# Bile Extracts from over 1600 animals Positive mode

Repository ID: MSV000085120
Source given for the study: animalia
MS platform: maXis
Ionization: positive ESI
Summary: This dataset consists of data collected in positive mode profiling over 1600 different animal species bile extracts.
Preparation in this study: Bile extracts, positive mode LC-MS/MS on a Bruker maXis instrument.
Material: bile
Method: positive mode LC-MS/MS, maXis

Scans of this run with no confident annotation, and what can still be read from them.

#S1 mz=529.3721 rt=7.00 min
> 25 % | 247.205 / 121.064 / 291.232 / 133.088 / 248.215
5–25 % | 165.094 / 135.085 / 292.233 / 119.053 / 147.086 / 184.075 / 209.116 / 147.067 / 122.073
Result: Tentative composition C29H53O8+.
Peak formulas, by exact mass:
- 121.064 C8H9O+
- 209.116 C12H17O3+
- 247.205 C17H27O+
- 291.232 C19H31O2+

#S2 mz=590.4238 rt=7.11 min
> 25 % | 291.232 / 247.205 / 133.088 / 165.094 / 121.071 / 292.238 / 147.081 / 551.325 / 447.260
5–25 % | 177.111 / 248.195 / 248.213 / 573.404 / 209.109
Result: Tentative composition C31H60NO9+.
Peak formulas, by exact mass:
- 147.081 C10H11O+
- 247.205 C17H27O+
- 291.232 C19H31O2+
- 447.260 C22H39O9+
- 573.404 C31H57O9+ (NH3 lost)

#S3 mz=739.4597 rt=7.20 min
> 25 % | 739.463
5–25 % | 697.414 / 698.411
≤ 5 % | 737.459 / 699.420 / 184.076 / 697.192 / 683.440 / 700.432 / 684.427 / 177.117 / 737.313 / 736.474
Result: Tentative composition C39H73KO8P+. This ion alone may not settle the call.
Peak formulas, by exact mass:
- 697.414 C36H67KO8P+ (C3H6 lost)
- 739.463 C39H73KO8P+ (precursor)

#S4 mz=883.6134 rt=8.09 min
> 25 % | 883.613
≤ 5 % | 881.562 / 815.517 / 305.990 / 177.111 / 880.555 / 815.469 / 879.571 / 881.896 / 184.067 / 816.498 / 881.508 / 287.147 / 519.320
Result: Tentative composition C48H88N2O10P+. This ion alone may not settle the call.

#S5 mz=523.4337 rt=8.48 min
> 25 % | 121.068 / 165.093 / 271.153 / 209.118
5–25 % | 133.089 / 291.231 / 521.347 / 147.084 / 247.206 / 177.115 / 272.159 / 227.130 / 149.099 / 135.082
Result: Tentative composition C32H59O5+. Much of the strong signal is not assigned to this ion.

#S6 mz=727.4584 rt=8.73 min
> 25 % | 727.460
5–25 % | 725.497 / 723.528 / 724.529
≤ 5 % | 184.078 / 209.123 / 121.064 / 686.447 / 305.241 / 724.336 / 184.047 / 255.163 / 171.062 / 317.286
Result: The ion is C38H73KO8P+. This ion alone may not settle the call.

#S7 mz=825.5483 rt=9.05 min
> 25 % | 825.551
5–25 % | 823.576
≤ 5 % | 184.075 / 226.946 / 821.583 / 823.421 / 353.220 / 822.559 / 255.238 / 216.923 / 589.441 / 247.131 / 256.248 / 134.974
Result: Tentative composition C45H79NO10P+. The selected precursor is its M+1 isotope peak.

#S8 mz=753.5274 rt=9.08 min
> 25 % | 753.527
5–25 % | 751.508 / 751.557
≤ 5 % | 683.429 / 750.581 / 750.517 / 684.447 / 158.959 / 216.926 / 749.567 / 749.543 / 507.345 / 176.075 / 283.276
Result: Tentative composition C40H76NNaO8P+. The selected precursor is its M+1 isotope peak.
